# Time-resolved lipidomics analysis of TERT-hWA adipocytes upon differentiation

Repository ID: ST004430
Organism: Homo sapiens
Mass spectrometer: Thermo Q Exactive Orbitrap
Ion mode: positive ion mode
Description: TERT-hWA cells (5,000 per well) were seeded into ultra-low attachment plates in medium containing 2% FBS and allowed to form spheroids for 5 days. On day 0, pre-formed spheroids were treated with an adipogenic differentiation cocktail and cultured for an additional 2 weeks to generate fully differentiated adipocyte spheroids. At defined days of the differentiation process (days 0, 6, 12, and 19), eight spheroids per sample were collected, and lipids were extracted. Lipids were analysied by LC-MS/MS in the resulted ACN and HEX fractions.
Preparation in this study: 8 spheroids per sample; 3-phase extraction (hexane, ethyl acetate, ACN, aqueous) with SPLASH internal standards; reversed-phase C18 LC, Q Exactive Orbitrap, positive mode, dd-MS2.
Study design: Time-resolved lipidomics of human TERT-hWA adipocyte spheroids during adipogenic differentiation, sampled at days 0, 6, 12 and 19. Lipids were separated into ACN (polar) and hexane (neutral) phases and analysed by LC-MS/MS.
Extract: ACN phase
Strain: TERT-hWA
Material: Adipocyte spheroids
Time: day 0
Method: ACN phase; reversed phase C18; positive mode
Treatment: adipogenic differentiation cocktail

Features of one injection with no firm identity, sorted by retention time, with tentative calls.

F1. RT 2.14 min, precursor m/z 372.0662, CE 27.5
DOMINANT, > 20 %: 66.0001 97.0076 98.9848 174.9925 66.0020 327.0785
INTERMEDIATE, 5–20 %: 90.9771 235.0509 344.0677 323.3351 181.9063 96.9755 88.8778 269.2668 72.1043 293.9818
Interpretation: Reads as inorganic or metal-containing ion. This scan alone may not settle the call. Estimated probability 0.78. The spectrum may be mixed.

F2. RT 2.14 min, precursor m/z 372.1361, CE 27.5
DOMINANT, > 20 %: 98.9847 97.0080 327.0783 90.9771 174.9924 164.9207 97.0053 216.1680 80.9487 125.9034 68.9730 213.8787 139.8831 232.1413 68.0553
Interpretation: Tentative formulas, best first: C20H23NO4P+ (score 0.20, explains 36%). Losses from the precursor: C2H7N to 327.0783. The spectrum may be mixed.

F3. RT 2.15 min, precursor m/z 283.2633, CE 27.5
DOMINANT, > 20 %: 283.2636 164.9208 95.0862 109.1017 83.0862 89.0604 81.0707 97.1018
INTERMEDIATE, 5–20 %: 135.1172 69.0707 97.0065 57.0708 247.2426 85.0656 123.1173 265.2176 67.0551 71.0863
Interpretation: Likely formula C18H34O2 ([M+H]+, ion C18H35O2+). Estimated probability 0.76.
Fragment ions: m/z 283.2636 precursor; m/z 247.2426 C18H31+ (2 H2O lost); m/z 135.1172 C10H15+; m/z 123.1173 C9H15+; m/z 109.1017 C8H13+; m/z 97.1018 C7H13+; m/z 95.0862 C7H11+; m/z 85.0656 C5H9O+; m/z 83.0862 C6H11+; m/z 81.0707 C6H9+; m/z 71.0863 C5H11+; m/z 69.0707 C5H9+; m/z 67.0551 C5H7+; m/z 57.0708 C4H9+

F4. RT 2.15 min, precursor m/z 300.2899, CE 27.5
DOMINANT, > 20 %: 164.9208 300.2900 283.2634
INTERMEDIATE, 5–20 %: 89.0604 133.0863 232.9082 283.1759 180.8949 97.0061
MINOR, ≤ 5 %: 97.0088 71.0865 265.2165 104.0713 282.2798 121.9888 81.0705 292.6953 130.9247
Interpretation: Ion formula probably C18H38NO2+. Some main peaks are unassigned, so the spectrum may be mixed.

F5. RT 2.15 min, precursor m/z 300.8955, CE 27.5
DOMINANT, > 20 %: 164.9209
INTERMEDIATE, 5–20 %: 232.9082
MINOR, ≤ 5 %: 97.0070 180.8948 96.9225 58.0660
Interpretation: Reads as inorganic or metal-containing ion. Estimated probability 0.80. The spectrum may be mixed.

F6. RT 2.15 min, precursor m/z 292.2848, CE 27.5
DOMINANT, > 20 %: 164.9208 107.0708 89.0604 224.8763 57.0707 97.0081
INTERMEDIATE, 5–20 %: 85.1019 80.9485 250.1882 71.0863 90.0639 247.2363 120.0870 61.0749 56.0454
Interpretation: The ion is C16H38NO3+. This scan alone may not settle the call. Some main peaks are unassigned, so the spectrum may be mixed.

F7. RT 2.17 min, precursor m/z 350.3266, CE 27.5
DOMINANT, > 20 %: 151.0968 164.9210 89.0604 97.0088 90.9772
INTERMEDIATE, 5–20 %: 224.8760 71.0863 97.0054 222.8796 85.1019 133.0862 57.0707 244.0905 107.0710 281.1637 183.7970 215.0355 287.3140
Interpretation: Likely formula C19H40O4 ([M+NH4]+, ion C19H44NO4+). This scan alone may not settle the call. Estimated probability 0.85.
Fragment ions: m/z 151.0968 C6H15O4+; m/z 107.0710 C4H11O3+; m/z 85.1019 C6H13+; m/z 71.0863 C5H11+; m/z 57.0707 C4H9+
Chance of each structure for C19H40O4 [M+NH4]+: 2-[2-(2-tridecoxyethoxy)ethoxy]ethanol, CCCCCCCCCCCCCOCCOCCOCCO, p=0.39; 2-[2-(2-tridecan-2-yloxyethoxy)ethoxy]ethanol, CCCCCCCCCCCC(C)OCCOCCOCCO, p=0.08; something else, p=0.53

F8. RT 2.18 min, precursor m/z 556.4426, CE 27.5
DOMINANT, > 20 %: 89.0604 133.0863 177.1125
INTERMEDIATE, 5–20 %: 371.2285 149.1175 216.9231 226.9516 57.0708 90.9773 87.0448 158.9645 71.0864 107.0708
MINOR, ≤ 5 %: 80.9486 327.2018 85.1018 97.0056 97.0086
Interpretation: Tentatively Octaethylene glycol monododecyl ether, CCCCCCCCCCCCOCCOCCOCCOCCOCCOCCOCCOCCO or a related isomer (C28H58O9, [M+NH4]+). Estimated probability 0.69.
Fragment ions: m/z 371.2285 C16H35O9+; m/z 327.2018 C14H31O8+; m/z 177.1125 C8H17O4+; m/z 149.1175 C7H17O3+; m/z 133.0863 C6H13O3+; m/z 107.0708 C4H11O3+; m/z 89.0604 C4H9O2+; m/z 87.0448 C4H7O2+; m/z 85.1018 C6H13+; m/z 71.0864 C5H11+; m/z 57.0708 C4H9+
Chance of each structure for C28H58O9 [M+NH4]+: Octaethylene glycol monododecyl ether, CCCCCCCCCCCCOCCOCCOCCOCCOCCOCCOCCOCCO, p=0.69; something else, p=0.31

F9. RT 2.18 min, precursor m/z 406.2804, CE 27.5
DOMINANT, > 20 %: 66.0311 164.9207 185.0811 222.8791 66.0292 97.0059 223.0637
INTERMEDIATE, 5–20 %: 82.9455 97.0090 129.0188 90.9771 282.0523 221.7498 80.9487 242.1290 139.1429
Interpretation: Ion formula probably C20H40NO7+. This scan alone may not settle the call. Some main peaks are unassigned, so the spectrum may be mixed.

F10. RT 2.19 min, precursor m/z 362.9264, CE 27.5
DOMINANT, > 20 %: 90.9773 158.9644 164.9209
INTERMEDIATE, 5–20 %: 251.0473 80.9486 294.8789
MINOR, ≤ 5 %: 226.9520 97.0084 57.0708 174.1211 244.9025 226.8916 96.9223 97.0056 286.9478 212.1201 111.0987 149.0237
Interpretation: Reads as inorganic or metal-containing ion. Estimated probability 0.80.

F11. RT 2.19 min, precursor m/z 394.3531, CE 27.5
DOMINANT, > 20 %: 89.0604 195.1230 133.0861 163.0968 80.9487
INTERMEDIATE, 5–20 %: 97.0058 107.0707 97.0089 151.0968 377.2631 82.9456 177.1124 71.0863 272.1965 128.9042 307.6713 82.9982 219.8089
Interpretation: Ion formula probably C21H48NO5+. Estimated probability 0.66.
Fragment ions: m/z 195.1230 C8H19O5+; m/z 163.0968 C7H15O4+; m/z 151.0968 C6H15O4+; m/z 107.0707 C4H11O3+; m/z 82.9982 H3O5+; m/z 71.0863 C5H11+
Chance of each structure for C21H44O5 [M+NH4]+: 2-[2-[2-(2-tridecoxyethoxy)ethoxy]ethoxy]ethanol, CCCCCCCCCCCCCOCCOCCOCCOCCO, p=0.18; something else, p=0.82

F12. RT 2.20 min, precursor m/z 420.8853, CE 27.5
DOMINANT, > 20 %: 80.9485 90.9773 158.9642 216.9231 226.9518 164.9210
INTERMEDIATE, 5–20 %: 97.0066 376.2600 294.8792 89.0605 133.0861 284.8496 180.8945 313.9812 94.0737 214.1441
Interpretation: Reads as inorganic or metal-containing ion. Estimated probability 0.80.

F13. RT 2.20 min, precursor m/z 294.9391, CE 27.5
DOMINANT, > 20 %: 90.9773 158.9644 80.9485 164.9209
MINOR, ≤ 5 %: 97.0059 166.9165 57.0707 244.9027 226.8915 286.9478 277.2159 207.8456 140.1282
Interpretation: Reads as inorganic or metal-containing ion. Estimated probability 0.80. The spectrum may be mixed.

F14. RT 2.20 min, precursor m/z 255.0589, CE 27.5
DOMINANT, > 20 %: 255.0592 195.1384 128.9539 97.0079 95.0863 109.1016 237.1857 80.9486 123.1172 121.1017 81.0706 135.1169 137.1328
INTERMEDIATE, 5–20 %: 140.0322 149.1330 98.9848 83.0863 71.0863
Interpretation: No annotation. The spectrum may be mixed.

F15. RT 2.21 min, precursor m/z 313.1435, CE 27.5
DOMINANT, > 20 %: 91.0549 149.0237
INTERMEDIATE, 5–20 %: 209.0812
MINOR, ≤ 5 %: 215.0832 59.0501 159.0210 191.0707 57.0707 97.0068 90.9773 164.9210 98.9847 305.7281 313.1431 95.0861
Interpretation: [M+H]+ of C19H20O4; probably Benzyl butyl phthalate, CCCCOC(=O)c1ccccc1C(=O)OCc1ccccc1 or a near isomer. Likely class: Benzene and substituted derivatives. Estimated probability 0.83.
Fragment ions: m/z 313.1431 precursor; m/z 209.0812 C11H13O4+; m/z 149.0237 C8H5O3+; m/z 91.0549 C7H7+; m/z 59.0501 C3H7O+
Chance of each structure for C19H20O4 [M+H]+: Benzyl butyl phthalate, CCCCOC(=O)c1ccccc1C(=O)OCc1ccccc1, p=0.83; something else, p=0.17

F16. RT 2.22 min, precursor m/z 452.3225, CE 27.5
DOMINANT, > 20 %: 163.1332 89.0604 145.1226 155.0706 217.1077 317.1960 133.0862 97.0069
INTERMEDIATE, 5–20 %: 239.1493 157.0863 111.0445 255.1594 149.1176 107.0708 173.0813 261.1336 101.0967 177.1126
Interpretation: [M+NH4]+ of C22H42O8, probably Bis[2-(2-butoxyethoxy)ethyl] hexandioate, CCCCOCCOCCOC(=O)CCCCC(=O)OCCOCCOCCCC. Estimated probability 0.71.
Fragment ions: m/z 239.1493 C10H23O6+; m/z 217.1077 C10H17O5+; m/z 177.1126 C8H17O4+; m/z 173.0813 C8H13O4+; m/z 163.1332 C8H19O3+; m/z 157.0863 C8H13O3+; m/z 155.0706 C8H11O3+; m/z 149.1176 C7H17O3+; m/z 145.1226 C8H17O2+; m/z 133.0862 C6H13O3+; m/z 111.0445 C6H7O2+; m/z 107.0708 C4H11O3+; m/z 101.0967 C6H13O+; m/z 89.0604 C4H9O2+
Chance of each structure for C22H42O8 [M+NH4]+: Bis[2-(2-butoxyethoxy)ethyl] hexandioate, CCCCOCCOCCOC(=O)CCCCC(=O)OCCOCCOCCCC, p=0.71; something else, p=0.29

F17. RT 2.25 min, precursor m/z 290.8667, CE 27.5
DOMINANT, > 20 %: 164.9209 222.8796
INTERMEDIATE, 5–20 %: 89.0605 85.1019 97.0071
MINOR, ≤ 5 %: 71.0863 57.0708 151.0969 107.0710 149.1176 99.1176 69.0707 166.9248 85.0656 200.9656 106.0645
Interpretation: Reads as inorganic or metal-containing ion. Estimated probability 0.80. The spectrum may be mixed.

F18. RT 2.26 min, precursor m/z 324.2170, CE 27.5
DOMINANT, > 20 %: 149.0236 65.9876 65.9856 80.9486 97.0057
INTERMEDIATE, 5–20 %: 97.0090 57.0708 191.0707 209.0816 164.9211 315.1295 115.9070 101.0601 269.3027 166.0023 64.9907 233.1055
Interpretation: Likely formula C18H26O4 ([M+NH4]+, ion C18H30NO4+). Some main peaks are unassigned, so the spectrum may be mixed.

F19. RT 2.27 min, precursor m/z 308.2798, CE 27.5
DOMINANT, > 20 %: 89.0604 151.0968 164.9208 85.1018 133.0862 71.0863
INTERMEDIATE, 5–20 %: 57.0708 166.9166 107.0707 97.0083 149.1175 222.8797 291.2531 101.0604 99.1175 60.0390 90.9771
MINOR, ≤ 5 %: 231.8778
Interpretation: Likely formula C16H34O4 ([M+NH4]+, ion C16H38NO4+). Estimated probability 0.86.
Fragment ions: m/z 291.2531 C16H35O4+ (NH3 lost); m/z 151.0968 C6H15O4+; m/z 149.1175 C7H17O3+; m/z 107.0707 C4H11O3+; m/z 101.0604 C5H9O2+; m/z 99.1175 C7H15+; m/z 85.1018 C6H13+; m/z 71.0863 C5H11+; m/z 57.0708 C4H9+
Chance of each structure for C16H34O4 [M+NH4]+: 2-[2-(2-decoxyethoxy)ethoxy]ethanol, CCCCCCCCCCOCCOCCOCCO, p=0.22; 2-[2-(2-decan-2-yloxyethoxy)ethoxy]ethanol, CCCCCCCCC(C)OCCOCCOCCO, p=0.16; 2-[2-[2-(3-methylnonoxy)ethoxy]ethoxy]ethanol, CCCCCCC(C)CCOCCOCCOCCO, p=0.03; 2-[2-(2-decan-3-yloxyethoxy)ethoxy]ethanol, CCCCCCCC(CC)OCCOCCOCCO, p=0.03; something else, p=0.56

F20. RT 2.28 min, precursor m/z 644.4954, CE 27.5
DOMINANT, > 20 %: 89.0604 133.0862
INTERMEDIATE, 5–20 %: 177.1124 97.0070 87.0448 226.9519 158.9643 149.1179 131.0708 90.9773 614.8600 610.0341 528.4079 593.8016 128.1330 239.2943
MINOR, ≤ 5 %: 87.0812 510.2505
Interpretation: Tentatively CCCCCCCCCCCCOCCOCCOCCOCCOCCOCCOCCOCCOCCOCCO or a related isomer (C32H66O11, [M+NH4]+). Estimated probability 0.51.
Fragment ions: m/z 177.1124 C8H17O4+; m/z 149.1179 C7H17O3+; m/z 133.0862 C6H13O3+; m/z 131.0708 C6H11O3+; m/z 89.0604 C4H9O2+; m/z 87.0812 C5H11O+; m/z 87.0448 C4H7O2+
Chance of each structure for C32H66O11 [M+NH4]+: CCCCCCCCCCCCOCCOCCOCCOCCOCCOCCOCCOCCOCCOCCO, p=0.51; something else, p=0.49

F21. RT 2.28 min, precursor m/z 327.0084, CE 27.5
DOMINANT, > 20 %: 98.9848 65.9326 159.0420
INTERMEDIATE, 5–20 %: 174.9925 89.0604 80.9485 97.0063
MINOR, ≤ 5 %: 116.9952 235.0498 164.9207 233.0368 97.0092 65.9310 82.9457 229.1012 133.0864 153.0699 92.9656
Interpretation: Ion formula probably C9H19Cl3O4P+.

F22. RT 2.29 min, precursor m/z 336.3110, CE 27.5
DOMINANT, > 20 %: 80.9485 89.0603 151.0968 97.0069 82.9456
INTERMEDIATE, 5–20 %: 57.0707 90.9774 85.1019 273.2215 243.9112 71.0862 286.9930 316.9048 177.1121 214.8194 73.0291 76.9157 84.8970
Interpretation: The ion is C18H42NO4+. Some main peaks are unassigned, so the spectrum may be mixed.

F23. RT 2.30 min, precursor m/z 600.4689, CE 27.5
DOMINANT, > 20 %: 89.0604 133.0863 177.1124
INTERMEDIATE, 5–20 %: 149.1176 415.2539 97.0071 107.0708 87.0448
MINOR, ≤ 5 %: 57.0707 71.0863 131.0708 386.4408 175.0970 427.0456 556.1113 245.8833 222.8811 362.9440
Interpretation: [M+NH4]+ of C30H62O10; probably Polidocanol, CCCCCCCCCCCCOCCOCCOCCOCCOCCOCCOCCOCCOCCO or a near isomer. Estimated probability 0.84.
Fragment ions: m/z 415.2539 C18H39O10+; m/z 177.1124 C8H17O4+; m/z 149.1176 C7H17O3+; m/z 133.0863 C6H13O3+; m/z 131.0708 C6H11O3+; m/z 107.0708 C4H11O3+; m/z 89.0604 C4H9O2+; m/z 87.0448 C4H7O2+; m/z 71.0863 C5H11+; m/z 57.0707 C4H9+
Chance of each structure for C30H62O10 [M+NH4]+: Polidocanol, CCCCCCCCCCCCOCCOCCOCCOCCOCCOCCOCCOCCOCCO, p=0.84; something else, p=0.16

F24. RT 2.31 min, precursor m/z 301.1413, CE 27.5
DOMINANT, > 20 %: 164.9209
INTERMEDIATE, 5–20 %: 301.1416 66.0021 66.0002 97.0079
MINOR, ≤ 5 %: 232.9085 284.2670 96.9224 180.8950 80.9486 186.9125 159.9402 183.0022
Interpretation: The ion is C16H22NaO4+. This ion alone may not settle the call. Some main peaks are unassigned, so the spectrum may be mixed. The spectrum may be mixed.

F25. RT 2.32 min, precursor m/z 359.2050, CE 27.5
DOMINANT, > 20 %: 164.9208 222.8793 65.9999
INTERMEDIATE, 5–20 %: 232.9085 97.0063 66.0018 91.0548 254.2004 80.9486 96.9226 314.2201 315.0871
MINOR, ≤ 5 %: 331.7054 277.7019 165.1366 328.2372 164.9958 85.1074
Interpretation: The ion is C21H28NO4+. What was isolated is the M+1 isotope of that ion. The spectrum may be mixed.
